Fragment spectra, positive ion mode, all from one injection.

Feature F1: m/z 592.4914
strong (>30%): 557.4592 [C36H61O4+] 575.4698 [C36H63O5+]
medium (5-30%): 100.1133 [C6H14N+] 251.2014 [C16H27O2+] 265.2159 [C17H29O2+] 277.2156 [C18H29O2+] 279.2325 [C18H31O2+] 340.2527 389.3493 403.3659 445.3374 461.3649 [C29H49O4+] 521.4322 534.3738 539.4395 543.3497 556.4362 562.3262
weak (<5%): 175.1458 184.0768 197.1359 294.2441 403.3517 413.3493 425.3497 459.2255 529.4272 574.3314
Result: The ion is C36H66NO5+. This scan alone may not settle the call. Observed at 138 s.
Structure candidates, most likely first: 16% CC(C(O)C(O)C(O)C(O)C(O)CN)C1CCC2(C)C1CCC1(C)C2CCC2C3(C)CCC(C)C(C)(C)C3CCC21C as [M+H]+; 3% 2-heptacosyl-2,5,7-trihydroxy-3H-chromen-4-one, CCCCCCCCCCCCCCCCCCCCCCCCCCCC1(O)CC(=O)c2c(O)cc(O)cc2O1 as [M+NH4]+; 81% other

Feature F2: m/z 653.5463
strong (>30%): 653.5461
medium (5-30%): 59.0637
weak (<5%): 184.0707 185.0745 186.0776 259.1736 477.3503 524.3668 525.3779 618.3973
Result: Ion formula probably C38H73N2O6+. This ion alone may not settle the call. Observed at 138 s.

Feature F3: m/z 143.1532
strong (>30%): 143.1553 [precursor]
medium (5-30%): 59.0634 84.0815 [C5H10N+] 101.1083 [C5H13N2+]
weak (<5%): 60.0474 60.0828 102.0932 125.1023
Result: C8H19N2+; most likely C8H18N2 as [M+H]+. No structure assigned. Class: Organonitrogen compounds. Observed at 139 s.
Structure candidates for C8H18N2 [M+H]+, most likely first: 6% N,N'-di(propan-2-yl)ethene-1,2-diamine, CC(C)NC=CNC(C)C; 6% N,N'-di(propan-2-yl)ethanimidamide, CC(=NC(C)C)NC(C)C; 88% other

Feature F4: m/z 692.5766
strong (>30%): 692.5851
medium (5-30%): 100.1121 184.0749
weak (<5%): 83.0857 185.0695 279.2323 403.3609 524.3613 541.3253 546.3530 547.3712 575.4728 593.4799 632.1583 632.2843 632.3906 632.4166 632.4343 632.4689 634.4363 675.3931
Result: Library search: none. No confident formula. Fragments with one fitting formula: 100.1121 C6H14N+, 83.0857 C6H11+. Observed at 140 s.

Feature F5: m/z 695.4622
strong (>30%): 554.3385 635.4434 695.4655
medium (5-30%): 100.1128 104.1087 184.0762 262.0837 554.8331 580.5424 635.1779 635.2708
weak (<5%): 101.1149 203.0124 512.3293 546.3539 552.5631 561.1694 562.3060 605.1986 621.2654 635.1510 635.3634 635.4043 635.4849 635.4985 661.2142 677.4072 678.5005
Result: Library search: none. No confident formula. Neutral losses: C2H4O2 to 635.4434. Fragments with one fitting formula: 100.1128 C6H14N+. Observed at 146 s.

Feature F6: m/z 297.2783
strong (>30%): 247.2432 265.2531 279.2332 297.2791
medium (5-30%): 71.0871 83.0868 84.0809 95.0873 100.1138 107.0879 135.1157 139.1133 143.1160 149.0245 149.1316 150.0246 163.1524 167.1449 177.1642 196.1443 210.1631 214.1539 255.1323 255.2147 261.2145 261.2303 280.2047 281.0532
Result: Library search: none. No confident formula. Neutral losses: CH4O to 265.2531. Fragments with one fitting formula: 84.0809 C5H10N+, 83.0868 C6H11+. Possible markers: 84.0809 (lysine or pipecolate immonium). Observed at 147 s.

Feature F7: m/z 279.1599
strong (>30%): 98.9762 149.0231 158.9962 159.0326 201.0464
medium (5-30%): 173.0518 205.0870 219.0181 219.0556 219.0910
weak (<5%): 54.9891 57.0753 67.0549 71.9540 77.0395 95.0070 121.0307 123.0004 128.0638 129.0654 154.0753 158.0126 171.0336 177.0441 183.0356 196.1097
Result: Reads as calcium adduct ion (CaC10H27N2O4+). Observed at 152 s.

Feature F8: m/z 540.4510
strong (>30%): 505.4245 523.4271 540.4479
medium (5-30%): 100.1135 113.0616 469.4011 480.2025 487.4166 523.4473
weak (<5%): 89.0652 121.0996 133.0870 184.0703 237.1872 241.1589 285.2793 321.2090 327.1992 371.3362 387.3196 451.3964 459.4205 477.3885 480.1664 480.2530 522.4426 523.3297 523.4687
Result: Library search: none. No confident formula. Neutral losses: NH3 to 523.4271. Fragments with one fitting formula: 133.0870 C6H13O3+, 100.1135 C6H14N+. Observed at 153 s.

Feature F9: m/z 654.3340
strong (>30%): 581.2417 [C29H43O8P2+] 637.3051 [C33H51O8P2+]
medium (5-30%): 525.1783 654.3315 [precursor]
weak (<5%): 337.0229 393.0806 469.1165
Result: [M+NH4]+ of C33H50O8P2; best candidate, uncertain: CC(C)(C)c1ccc(OP2(=O)OCC3(CO2)COP(=O)(Oc2ccc(C(C)(C)C)cc2C(C)(C)C)OC3)c(C(C)(C)C)c1. Observed at 154 s.
Structure candidates for C33H50O8P2 [M+NH4]+, most likely first: 63% CC(C)(C)c1ccc(OP2(=O)OCC3(CO2)COP(=O)(Oc2ccc(C(C)(C)C)cc2C(C)(C)C)OC3)c(C(C)(C)C)c1; 37% other

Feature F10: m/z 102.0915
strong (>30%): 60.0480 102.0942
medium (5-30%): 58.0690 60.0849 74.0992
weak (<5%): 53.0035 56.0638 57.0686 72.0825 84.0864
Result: Ion formula probably C5H12NO+. Observed at 154 s.

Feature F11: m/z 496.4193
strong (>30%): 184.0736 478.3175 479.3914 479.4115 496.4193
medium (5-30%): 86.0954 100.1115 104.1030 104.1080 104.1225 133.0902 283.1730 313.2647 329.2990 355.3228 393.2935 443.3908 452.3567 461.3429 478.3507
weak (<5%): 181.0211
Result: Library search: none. No confident formula. Fragments with one fitting formula: 104.1080 C5H14NO+, 100.1115 C6H14N+. Possible markers: 104.1080 (choline). Observed at 155 s.

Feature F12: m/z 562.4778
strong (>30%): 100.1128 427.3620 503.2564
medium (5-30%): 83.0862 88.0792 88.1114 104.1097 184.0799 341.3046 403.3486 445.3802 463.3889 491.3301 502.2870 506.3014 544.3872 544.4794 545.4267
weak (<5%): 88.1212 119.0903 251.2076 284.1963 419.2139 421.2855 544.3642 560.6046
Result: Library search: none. No confident formula. Fragments with one fitting formula: 100.1128 C6H14N+, 88.1114 C5H14N+, 83.0862 C6H11+. Observed at 155 s.

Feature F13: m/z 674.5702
strong (>30%): 674.5707 [precursor]
medium (5-30%): 100.1135 [C6H14N+]
weak (<5%): 83.0870 184.0722 267.1242 [C14H19O5+] 279.2278 323.1857 [C18H27O5+] 403.3638 433.1968 471.2334 489.2444 527.3088 545.3034 545.3273 557.4534 574.3978 575.4063 575.4265 575.4619 583.3723 601.3762 614.1775 614.4164 615.3317 616.1774 639.4335 657.4302
Result: Ion formula probably C42H76NO5+. This scan alone may not settle the call. Observed at 156 s.

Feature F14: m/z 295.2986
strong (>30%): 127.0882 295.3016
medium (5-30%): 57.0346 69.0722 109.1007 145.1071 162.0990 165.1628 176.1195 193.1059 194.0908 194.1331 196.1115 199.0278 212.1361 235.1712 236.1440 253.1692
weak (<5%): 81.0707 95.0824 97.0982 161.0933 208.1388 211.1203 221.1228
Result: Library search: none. No confident formula. Fragments with one fitting formula: 81.0707 C6H9+, 57.0346 C3H5O+. Observed at 157 s.

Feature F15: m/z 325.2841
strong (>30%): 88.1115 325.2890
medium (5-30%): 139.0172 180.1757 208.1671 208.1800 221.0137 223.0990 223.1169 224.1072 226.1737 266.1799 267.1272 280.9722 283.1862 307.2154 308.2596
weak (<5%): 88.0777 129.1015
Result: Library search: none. No confident formula. Neutral losses: NH3 to 308.2596. Fragments with one fitting formula: 88.1115 C5H14N+. Observed at 158 s.

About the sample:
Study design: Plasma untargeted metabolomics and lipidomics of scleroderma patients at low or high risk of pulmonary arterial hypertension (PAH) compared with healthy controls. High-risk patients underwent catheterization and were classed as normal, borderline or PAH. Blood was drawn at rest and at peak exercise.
Sample metadata: run type: pooled QC; method: reversed-phase LC-MS, positive mode, QTOF
Data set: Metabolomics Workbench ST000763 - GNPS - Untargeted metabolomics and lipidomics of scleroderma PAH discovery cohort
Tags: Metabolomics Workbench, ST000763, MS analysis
